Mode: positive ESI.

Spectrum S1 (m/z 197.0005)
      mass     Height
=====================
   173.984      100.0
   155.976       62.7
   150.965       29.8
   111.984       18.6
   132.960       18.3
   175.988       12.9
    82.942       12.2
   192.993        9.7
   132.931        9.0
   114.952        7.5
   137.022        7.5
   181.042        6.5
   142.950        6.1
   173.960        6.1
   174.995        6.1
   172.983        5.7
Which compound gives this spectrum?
Likely inorganic or metal-containing ion. (p = 0.80). Retention 1.9 min.

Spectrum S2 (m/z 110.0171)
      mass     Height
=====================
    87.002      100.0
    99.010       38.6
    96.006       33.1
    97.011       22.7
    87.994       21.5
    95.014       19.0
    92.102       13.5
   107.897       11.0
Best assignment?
Probably not a sample metabolite as such: magnesium adduct ion, MgC2H7O2Na+. (p = 0.81). Retention 2.0 min.

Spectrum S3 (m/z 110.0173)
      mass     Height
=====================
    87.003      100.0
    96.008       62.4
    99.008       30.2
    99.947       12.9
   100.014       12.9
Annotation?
Probably not a sample metabolite as such: magnesium adduct ion, MgC2H7O2Na+. (p = 0.81). Retention 2.1 min.

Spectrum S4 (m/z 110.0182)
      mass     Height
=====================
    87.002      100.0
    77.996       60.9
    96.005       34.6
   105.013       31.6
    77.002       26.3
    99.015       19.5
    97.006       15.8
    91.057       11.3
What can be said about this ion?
Probably not a sample metabolite as such: magnesium adduct ion, MgC2H7O2Na+. (p = 0.81). Retention 2.1 min.

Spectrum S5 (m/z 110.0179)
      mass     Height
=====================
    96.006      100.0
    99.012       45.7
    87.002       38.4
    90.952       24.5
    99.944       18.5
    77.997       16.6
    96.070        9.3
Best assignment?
Probably not a sample metabolite as such: magnesium adduct ion, MgC2H7O2Na+. (p = 0.81). Retention 2.0 min.

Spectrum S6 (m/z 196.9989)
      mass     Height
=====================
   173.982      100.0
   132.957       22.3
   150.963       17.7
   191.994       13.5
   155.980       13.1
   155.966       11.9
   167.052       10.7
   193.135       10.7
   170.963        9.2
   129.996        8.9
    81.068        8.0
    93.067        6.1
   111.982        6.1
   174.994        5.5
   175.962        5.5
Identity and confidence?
Likely inorganic or metal-containing ion. This scan alone may not settle the call. (p = 0.64). Retention 1.9 min.

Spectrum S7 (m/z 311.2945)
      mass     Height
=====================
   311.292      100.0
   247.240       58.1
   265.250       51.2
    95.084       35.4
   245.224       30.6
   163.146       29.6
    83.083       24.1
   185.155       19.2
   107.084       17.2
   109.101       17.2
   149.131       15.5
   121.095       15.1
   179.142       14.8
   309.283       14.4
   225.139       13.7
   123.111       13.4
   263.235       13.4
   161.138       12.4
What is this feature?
C20H39O2+; most likely C20H38O2 as [M+H]+. No structure assigned. Retention 1.9 min.

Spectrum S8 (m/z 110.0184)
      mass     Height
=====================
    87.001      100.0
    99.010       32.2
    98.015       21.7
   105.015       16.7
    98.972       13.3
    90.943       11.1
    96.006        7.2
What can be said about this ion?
Probably not a sample metabolite as such: magnesium adduct ion, MgC2H7O2Na+. This scan alone may not settle the call. (p = 0.80). Retention 2.0 min.

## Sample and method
Instrument: maXis
Method: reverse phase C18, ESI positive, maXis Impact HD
Run type: blank
Title: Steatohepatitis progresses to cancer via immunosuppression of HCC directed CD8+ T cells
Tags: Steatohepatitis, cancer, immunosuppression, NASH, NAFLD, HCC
